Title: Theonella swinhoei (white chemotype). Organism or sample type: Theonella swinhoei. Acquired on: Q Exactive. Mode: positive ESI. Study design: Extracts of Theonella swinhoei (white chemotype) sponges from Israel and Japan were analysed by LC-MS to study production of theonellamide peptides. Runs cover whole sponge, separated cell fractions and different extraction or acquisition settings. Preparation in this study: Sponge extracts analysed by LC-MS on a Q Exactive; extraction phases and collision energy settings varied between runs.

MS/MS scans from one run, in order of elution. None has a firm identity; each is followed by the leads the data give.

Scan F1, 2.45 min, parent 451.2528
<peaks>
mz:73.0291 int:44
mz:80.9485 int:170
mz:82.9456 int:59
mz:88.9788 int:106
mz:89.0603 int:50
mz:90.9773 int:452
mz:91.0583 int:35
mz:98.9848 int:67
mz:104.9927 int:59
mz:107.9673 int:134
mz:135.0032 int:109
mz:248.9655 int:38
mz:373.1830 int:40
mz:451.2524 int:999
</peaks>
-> Low-mass fragments fit 89.0603 C4H9O2+, 73.0291 C3H5O2+. No confident formula. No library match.

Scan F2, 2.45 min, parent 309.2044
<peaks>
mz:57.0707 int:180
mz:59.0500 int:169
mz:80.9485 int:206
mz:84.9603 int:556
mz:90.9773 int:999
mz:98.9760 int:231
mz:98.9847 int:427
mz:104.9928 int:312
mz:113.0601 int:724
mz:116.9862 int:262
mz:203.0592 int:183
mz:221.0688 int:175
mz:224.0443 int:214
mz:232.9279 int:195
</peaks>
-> Low-mass fragments fit 113.0601 C6H9O2+, 59.0500 C3H7O+, 57.0707 C4H9+. No confident formula. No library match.

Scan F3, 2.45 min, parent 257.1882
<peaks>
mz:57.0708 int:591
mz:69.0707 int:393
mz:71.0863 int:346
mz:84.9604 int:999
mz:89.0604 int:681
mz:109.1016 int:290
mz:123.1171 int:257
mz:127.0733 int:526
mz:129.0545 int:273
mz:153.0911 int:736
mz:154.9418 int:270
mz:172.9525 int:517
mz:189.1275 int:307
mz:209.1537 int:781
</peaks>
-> Low-mass fragments fit 123.1171 C9H15+, 109.1016 C8H13+, 89.0604 C4H9O2+, 71.0863 C5H11+, 69.0707 C5H9+, 57.0708 C4H9+. No confident formula. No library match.

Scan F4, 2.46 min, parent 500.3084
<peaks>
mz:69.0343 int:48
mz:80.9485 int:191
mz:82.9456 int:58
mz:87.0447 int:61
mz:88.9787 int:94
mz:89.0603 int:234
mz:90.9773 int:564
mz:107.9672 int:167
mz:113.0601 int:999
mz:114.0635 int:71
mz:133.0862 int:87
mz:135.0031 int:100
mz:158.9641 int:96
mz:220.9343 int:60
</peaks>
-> Low-mass fragments fit 113.0601 C6H9O2+, 89.0603 C4H9O2+, 87.0447 C4H7O2+. No confident formula. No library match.

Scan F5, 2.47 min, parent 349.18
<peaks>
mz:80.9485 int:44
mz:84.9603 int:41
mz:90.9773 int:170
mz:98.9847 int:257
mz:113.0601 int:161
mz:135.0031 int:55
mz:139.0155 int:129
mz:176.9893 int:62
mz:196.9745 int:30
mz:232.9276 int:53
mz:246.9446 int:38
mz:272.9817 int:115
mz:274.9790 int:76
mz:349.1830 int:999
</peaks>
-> Low-mass fragments fit 113.0601 C6H9O2+. No confident formula. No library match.

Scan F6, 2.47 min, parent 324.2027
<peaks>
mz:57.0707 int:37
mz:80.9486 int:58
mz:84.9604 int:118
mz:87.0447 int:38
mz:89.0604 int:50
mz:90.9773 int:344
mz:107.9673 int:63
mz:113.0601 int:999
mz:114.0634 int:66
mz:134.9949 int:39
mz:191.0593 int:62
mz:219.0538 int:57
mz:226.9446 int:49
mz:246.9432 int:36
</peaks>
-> Low-mass fragments fit 113.0601 C6H9O2+, 89.0604 C4H9O2+. No confident formula. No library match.

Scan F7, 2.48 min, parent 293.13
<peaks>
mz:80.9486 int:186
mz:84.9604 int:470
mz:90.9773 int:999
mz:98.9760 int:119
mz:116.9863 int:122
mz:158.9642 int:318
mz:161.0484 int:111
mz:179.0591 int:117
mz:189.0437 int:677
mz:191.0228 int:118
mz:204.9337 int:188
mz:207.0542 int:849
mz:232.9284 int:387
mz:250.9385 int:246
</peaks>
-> No confident formula. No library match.

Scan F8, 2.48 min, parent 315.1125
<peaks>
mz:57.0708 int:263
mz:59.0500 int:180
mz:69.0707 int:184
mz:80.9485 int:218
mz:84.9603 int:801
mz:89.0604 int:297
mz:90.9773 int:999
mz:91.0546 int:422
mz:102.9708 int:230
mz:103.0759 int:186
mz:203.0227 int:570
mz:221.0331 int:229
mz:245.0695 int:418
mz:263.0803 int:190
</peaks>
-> Low-mass fragments fit 103.0759 C5H11O2+, 91.0546 C7H7+, 89.0604 C4H9O2+, 69.0707 C5H9+, 59.0500 C3H7O+, 57.0708 C4H9+. No confident formula. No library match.

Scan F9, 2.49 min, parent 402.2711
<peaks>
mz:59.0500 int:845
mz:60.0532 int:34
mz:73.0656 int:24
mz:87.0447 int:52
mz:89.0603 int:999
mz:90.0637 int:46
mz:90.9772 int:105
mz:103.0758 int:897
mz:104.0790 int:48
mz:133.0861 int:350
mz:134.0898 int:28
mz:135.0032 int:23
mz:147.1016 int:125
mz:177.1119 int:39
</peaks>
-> Low-mass fragments fit 103.0758 C5H11O2+, 89.0603 C4H9O2+, 87.0447 C4H7O2+, 59.0500 C3H7O+. No confident formula. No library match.

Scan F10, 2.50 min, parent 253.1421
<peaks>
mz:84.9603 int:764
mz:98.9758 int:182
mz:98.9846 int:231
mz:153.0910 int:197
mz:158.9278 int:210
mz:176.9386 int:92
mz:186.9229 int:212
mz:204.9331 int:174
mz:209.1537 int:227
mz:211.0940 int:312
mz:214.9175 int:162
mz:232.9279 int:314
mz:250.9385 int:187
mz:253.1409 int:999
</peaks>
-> No confident formula. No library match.

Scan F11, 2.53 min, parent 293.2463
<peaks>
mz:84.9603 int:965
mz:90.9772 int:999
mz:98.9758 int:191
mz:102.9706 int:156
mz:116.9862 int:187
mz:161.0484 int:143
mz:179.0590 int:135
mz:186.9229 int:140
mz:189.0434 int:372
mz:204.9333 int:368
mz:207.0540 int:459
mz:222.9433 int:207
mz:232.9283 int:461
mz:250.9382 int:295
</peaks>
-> No confident formula. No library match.

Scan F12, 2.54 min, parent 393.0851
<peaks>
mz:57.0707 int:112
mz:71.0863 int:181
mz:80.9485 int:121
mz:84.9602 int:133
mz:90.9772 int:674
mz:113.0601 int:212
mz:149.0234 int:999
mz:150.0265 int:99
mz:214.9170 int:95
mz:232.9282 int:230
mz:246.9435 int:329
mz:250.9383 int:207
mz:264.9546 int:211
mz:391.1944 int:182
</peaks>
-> Likely inorganic or metal-containing ion.

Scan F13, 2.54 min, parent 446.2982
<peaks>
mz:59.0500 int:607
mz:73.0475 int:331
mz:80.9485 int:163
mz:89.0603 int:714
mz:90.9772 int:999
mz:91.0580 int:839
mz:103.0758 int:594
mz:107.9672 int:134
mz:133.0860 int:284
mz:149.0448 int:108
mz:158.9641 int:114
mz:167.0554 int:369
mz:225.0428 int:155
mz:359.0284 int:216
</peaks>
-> Low-mass fragments fit 103.0758 C5H11O2+, 89.0603 C4H9O2+, 59.0500 C3H7O+. No confident formula. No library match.

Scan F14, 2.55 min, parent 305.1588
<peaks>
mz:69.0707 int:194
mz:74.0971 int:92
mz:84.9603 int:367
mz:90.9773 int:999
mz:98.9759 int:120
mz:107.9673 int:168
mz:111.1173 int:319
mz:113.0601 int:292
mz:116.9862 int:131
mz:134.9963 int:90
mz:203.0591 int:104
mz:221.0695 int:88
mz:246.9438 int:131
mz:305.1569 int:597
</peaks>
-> Low-mass fragments fit 113.0601 C6H9O2+, 111.1173 C8H15+, 74.0971 C4H12N+, 69.0707 C5H9+. No confident formula. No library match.

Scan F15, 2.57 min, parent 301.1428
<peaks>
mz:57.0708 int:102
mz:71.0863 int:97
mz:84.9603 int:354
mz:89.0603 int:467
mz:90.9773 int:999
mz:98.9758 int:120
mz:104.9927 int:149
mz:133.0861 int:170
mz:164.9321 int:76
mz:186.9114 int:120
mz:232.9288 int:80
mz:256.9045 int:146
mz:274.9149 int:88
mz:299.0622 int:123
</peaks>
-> Low-mass fragments fit 89.0603 C4H9O2+, 71.0863 C5H11+, 57.0708 C4H9+. No confident formula. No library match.

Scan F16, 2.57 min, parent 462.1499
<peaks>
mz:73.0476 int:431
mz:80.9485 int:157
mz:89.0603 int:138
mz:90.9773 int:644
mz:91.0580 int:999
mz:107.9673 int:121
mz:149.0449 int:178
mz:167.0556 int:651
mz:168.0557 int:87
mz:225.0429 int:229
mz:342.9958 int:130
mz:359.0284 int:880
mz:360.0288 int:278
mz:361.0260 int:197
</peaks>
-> Likely siloxane background ion.

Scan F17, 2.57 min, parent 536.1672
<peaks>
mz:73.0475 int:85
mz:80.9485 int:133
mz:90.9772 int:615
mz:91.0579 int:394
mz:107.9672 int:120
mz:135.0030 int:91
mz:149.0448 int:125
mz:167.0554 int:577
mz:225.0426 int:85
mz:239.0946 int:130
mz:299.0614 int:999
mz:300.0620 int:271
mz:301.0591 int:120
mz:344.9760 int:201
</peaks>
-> Likely siloxane background ion.

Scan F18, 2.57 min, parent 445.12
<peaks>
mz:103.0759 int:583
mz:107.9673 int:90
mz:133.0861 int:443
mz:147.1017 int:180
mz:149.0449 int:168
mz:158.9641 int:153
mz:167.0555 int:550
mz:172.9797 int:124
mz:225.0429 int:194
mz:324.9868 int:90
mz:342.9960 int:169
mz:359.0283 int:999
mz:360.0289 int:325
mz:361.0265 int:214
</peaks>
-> Likely metal adduct ion.

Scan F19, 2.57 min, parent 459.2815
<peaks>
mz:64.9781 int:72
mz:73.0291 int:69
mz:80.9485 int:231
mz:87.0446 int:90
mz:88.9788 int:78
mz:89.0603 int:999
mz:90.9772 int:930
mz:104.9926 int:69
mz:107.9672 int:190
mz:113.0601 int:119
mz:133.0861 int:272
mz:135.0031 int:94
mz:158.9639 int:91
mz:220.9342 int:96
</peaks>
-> Low-mass fragments fit 113.0601 C6H9O2+, 89.0603 C4H9O2+, 87.0446 C4H7O2+, 73.0291 C3H5O2+. No confident formula. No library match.

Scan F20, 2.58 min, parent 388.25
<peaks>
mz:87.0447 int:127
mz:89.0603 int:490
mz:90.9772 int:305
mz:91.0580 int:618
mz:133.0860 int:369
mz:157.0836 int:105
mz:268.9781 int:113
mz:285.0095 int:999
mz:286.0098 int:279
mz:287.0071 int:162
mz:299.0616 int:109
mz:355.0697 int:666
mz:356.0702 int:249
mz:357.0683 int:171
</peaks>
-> Probably not a sample metabolite as such: magnesium adduct ion, MgC14H37N4O5Na+.

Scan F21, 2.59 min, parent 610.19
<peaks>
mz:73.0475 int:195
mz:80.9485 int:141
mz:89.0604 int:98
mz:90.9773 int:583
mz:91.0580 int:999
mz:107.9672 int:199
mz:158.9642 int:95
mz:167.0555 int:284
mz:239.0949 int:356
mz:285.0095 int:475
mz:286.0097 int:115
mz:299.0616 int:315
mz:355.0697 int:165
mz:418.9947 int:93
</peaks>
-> Likely siloxane background ion.

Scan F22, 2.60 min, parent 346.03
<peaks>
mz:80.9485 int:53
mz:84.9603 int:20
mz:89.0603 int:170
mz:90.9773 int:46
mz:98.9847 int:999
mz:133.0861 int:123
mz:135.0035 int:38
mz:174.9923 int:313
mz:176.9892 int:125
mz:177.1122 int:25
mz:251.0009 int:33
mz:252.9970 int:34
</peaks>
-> Low-mass fragments fit 89.0603 C4H9O2+. No confident formula. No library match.

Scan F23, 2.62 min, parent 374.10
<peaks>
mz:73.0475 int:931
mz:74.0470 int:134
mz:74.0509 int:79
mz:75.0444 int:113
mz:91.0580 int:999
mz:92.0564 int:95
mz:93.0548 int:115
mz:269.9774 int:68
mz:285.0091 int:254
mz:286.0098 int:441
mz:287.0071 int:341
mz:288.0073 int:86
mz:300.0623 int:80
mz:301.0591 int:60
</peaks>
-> Likely metal adduct ion.

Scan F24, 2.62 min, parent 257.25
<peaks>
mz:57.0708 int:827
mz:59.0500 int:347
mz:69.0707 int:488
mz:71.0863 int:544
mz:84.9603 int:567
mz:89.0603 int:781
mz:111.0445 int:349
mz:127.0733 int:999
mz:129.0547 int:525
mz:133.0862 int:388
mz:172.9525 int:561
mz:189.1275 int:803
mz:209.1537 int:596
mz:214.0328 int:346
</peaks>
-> Low-mass fragments fit 89.0603 C4H9O2+, 71.0863 C5H11+, 69.0707 C5H9+, 59.0500 C3H7O+, 57.0708 C4H9+. No confident formula. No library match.

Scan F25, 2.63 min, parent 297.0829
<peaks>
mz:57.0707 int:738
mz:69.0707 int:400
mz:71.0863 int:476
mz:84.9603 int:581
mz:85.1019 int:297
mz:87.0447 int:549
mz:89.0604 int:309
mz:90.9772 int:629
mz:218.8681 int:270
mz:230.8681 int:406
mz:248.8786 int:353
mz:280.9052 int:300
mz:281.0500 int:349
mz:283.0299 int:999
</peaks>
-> Low-mass fragments fit 89.0604 C4H9O2+, 87.0447 C4H7O2+, 85.1019 C6H13+, 71.0863 C5H11+, 69.0707 C5H9+, 57.0707 C4H9+. No confident formula. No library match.

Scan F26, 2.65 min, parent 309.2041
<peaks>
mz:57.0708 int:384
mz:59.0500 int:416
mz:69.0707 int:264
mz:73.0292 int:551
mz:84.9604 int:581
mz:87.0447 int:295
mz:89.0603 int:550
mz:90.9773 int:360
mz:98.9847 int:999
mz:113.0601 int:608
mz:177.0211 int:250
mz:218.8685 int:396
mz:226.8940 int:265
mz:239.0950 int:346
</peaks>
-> Low-mass fragments fit 113.0601 C6H9O2+, 89.0603 C4H9O2+, 87.0447 C4H7O2+, 73.0292 C3H5O2+, 69.0707 C5H9+, 59.0500 C3H7O+, 57.0708 C4H9+. No confident formula. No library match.

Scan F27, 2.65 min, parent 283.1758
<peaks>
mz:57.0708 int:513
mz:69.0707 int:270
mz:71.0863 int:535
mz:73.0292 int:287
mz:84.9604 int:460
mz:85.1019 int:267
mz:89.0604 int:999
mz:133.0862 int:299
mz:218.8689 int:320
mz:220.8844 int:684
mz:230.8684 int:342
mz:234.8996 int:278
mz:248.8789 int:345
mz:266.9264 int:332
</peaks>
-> Low-mass fragments fit 89.0604 C4H9O2+, 85.1019 C6H13+, 73.0292 C3H5O2+, 71.0863 C5H11+, 69.0707 C5H9+, 57.0708 C4H9+. No confident formula. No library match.

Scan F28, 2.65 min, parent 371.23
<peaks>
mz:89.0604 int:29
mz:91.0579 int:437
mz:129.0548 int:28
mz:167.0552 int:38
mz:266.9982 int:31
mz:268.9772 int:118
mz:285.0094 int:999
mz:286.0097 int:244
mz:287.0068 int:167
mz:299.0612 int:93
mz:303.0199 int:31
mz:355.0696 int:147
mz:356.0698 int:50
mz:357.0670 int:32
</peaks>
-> Likely siloxane background ion.

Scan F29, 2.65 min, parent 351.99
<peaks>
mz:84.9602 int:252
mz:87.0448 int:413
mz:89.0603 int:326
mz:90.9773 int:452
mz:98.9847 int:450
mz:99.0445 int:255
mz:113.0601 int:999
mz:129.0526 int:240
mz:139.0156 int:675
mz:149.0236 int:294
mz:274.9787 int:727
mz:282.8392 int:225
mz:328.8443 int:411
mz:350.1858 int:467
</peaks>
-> Low-mass fragments fit 113.0601 C6H9O2+, 99.0445 C5H7O2+, 89.0603 C4H9O2+, 87.0448 C4H7O2+. No confident formula. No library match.
